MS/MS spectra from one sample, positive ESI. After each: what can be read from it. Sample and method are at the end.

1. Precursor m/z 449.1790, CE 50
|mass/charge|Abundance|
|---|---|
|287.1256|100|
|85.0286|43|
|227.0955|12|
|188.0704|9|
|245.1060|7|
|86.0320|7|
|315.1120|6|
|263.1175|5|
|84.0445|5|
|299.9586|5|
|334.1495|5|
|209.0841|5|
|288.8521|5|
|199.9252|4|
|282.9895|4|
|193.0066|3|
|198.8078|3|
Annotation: Best ion formula, uncertain: C21H30NaO9+.
Peaks: 85.0286 C4H5O2+ | 287.1256 C15H20NaO4+

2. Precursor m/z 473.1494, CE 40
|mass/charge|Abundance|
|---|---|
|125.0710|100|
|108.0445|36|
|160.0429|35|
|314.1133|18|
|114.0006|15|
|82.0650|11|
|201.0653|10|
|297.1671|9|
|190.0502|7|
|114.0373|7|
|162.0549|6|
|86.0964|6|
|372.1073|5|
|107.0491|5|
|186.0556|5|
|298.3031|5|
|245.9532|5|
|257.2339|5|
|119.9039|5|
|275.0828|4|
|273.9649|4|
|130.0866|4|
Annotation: Ion C22H25N4O6S+, likely [M+H]+ of C22H24N4O6S; structure open.
Peaks: 82.0650 C5H8N+ | 86.0964 C5H12N+ | 107.0491 C7H7O+ | 108.0445 C6H6NO+ | 114.0006 C4H4NOS+ | 114.0373 C5H8NS+ | 125.0710 C6H9N2O+ | 130.0866 C6H12NO2+ | 160.0429 C6H10NO2S+ | 162.0549 C9H8NO2+ | 190.0502 C10H8NO3+ | 297.1671 C20H25S+ | 314.1133 C16H16N3O4+

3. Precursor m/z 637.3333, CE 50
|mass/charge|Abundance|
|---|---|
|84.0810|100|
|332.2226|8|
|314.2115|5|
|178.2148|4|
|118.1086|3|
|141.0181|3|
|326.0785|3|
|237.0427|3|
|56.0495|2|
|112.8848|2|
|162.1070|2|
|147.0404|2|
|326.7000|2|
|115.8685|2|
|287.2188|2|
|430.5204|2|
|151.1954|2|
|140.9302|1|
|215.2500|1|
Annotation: Low-mass fragments fit 84.0810 C5H10N+. Possible markers: 84.0810 (lysine or pipecolate immonium). Formula candidates: C32H49N2O11+ (59% of fragment height).

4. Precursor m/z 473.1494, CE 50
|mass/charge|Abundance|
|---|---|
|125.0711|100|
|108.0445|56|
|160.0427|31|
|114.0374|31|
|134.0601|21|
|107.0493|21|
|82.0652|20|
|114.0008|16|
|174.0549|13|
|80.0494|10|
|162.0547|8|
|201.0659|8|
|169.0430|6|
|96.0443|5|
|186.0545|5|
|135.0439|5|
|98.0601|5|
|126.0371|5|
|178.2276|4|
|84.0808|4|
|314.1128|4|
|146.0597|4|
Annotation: Ion C22H25N4O6S+, likely [M+H]+ of C22H24N4O6S; structure open.
Peaks: 80.0494 C5H6N+ | 82.0652 C5H8N+ | 84.0808 C5H10N+ | 96.0443 C5H6NO+ | 98.0601 C5H8NO+ | 107.0493 C7H7O+ | 108.0445 C6H6NO+ | 114.0008 C4H4NOS+ | 114.0374 C5H8NS+ | 125.0711 C6H9N2O+ | 126.0371 C6H8NS+ | 134.0601 C8H8NO+ | 135.0439 C8H7O2+ | 146.0597 C9H8NO+ | 160.0427 C6H10NO2S+ | 162.0547 C9H8NO2+ | 169.0430 C7H9N2OS+ | 174.0549 C10H8NO2+

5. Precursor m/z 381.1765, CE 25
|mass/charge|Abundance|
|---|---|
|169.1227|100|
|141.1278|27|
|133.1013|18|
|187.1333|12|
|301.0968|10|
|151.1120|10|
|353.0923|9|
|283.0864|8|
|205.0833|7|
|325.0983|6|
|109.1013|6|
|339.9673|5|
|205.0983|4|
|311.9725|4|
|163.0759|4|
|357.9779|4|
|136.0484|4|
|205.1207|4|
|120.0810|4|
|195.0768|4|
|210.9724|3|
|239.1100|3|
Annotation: Best ion formula, uncertain: C16H29O10+. Another ion of the same compound would help confirm this.
Peaks: 109.1013 C8H13+ | 133.1013 C10H13+ | 141.1278 C9H17O+ | 151.1120 C10H15O+ | 163.0759 C10H11O2+ | 169.1227 C10H17O2+ | 187.1333 C10H19O3+

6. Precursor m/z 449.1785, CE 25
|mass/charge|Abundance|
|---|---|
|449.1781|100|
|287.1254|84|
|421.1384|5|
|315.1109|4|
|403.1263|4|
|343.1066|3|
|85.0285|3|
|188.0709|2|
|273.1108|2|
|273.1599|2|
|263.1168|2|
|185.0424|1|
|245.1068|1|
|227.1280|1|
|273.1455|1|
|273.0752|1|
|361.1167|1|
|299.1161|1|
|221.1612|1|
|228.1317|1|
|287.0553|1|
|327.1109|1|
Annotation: Best ion formula, uncertain: C21H30NaO9+. A better scan would help confirm this.
Peaks: 287.1254 C15H20NaO4+ | 449.1781 C21H30NaO9+ precursor

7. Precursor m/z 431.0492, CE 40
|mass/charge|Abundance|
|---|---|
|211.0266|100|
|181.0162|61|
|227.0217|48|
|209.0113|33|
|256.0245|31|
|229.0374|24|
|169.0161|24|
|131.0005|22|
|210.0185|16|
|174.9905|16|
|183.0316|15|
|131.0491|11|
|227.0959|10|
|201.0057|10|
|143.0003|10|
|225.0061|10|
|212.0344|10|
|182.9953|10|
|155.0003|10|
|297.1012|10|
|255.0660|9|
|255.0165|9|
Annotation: Likely metal adduct ion.

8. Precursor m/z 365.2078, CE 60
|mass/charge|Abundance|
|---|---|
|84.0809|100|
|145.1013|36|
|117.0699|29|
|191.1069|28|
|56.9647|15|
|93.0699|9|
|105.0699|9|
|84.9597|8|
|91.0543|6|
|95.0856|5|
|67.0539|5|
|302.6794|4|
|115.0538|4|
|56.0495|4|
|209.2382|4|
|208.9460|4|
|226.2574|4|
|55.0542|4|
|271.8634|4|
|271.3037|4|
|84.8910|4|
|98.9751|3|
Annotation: Low-mass fragments fit 145.1013 C11H13+, 117.0699 C9H9+, 105.0699 C8H9+, 93.0699 C7H9+, 91.0543 C7H7+, 84.0809 C5H10N+. Possible markers: 84.0809 (lysine or pipecolate immonium). Formula candidates: C19H29N2O5+ (68% of fragment height).

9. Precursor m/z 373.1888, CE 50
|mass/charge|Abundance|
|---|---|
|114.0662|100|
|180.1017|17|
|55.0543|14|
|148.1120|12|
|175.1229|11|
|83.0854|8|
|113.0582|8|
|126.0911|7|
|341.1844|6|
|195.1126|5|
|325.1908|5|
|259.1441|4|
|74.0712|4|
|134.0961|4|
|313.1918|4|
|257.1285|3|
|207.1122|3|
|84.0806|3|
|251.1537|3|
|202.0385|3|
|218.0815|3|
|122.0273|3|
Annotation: Low-mass fragments fit 148.1120 C10H14N+, 126.0911 C7H12NO+, 114.0662 C4H8N3O+, 83.0854 C6H11+, 55.0543 C4H7+.

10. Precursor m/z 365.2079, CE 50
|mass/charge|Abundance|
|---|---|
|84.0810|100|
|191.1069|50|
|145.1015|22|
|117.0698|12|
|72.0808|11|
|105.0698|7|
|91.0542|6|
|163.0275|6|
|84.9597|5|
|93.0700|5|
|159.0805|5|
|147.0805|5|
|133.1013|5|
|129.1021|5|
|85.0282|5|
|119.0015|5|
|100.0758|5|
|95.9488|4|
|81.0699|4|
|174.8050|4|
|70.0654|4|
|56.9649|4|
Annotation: Low-mass fragments fit 145.1015 C11H13+, 117.0698 C9H9+, 105.0698 C8H9+, 93.0700 C7H9+, 91.0542 C7H7+, 84.0810 C5H10N+, 72.0808 C4H10N+. Possible markers: 84.0810 (lysine or pipecolate immonium). Formula candidates: C19H29N2O5+ (82% of fragment height).

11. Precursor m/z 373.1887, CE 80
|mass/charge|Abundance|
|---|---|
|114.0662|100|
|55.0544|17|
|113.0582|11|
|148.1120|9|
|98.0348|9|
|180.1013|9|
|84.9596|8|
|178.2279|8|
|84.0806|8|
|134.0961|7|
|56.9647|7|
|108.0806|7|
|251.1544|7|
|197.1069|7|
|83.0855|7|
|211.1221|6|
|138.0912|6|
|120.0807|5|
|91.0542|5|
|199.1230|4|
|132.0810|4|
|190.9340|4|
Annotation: Low-mass fragments fit 148.1120 C10H14N+, 138.0912 C8H12NO+, 120.0807 C8H10N+, 114.0662 C4H8N3O+, 108.0806 C7H10N+, 98.0348 C3H4N3O+, 84.0806 C5H10N+, 83.0855 C6H11+, 55.0544 C4H7+.

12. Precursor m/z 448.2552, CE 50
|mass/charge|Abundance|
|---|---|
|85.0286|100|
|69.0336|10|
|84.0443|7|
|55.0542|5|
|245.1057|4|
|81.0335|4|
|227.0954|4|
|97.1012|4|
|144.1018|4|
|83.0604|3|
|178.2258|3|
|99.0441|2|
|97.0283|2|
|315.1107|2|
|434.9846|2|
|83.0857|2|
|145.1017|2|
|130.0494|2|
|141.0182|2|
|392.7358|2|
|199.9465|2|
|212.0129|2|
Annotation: Best ion formula, uncertain: C21H38NO9+. A better scan would help confirm this.
Peaks: 55.0542 C4H7+ | 69.0336 C4H5O+ | 81.0335 C5H5O+ | 84.0443 C4H6NO+ | 85.0286 C4H5O2+ | 97.1012 C7H13+

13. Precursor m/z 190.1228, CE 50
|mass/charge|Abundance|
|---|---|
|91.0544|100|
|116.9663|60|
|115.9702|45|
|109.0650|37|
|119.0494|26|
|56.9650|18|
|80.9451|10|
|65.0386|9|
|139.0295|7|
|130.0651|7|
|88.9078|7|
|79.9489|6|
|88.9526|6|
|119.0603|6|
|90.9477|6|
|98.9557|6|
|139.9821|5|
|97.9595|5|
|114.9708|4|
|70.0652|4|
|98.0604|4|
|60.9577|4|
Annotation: Best ion formula, uncertain: C12H16NO+.
Peaks: 65.0386 C5H5+ | 70.0652 C4H8N+ | 91.0544 C7H7+ (loss of C5H9NO) | 98.0604 C5H8NO+ (loss of C7H8) | 109.0650 C7H9O+ (loss of C5H7N) | 119.0494 C8H7O+ (loss of C4H9N) | 130.0651 C9H8N+ (loss of C3H8O)

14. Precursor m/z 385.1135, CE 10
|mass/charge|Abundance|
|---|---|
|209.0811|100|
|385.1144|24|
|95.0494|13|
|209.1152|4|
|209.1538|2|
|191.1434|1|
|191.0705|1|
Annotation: Composition C17H21O10+; not identified further. A better scan would help confirm this.
Peaks: 95.0494 C6H7O+ | 209.0811 C11H13O4+ | 385.1144 C17H21O10+ precursor

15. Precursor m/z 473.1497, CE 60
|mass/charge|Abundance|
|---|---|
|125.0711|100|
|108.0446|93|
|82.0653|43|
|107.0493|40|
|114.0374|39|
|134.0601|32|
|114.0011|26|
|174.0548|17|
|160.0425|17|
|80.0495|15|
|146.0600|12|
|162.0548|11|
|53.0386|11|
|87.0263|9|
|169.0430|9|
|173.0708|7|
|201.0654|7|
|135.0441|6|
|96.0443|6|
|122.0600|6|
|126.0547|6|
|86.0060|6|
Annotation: Ion C22H25N4O6S+, likely [M+H]+ of C22H24N4O6S; structure open.
Peaks: 53.0386 C4H5+ | 80.0495 C5H6N+ | 82.0653 C5H8N+ | 86.0060 C3H4NS+ | 87.0263 C4H7S+ | 96.0443 C5H6NO+ | 107.0493 C7H7O+ | 108.0446 C6H6NO+ | 114.0011 C4H4NOS+ | 114.0374 C5H8NS+ | 122.0600 C7H8NO+ | 125.0711 C6H9N2O+ | 126.0547 C6H8NO2+ | 134.0601 C8H8NO+ | 135.0441 C8H7O2+ | 146.0600 C9H8NO+ | 160.0425 C6H10NO2S+ | 162.0548 C9H8NO2+ | 169.0430 C7H9N2OS+ | 173.0708 C10H9N2O+ | 174.0548 C10H8NO2+

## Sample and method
Species named by the depositors: Homo sapiens
Dataset: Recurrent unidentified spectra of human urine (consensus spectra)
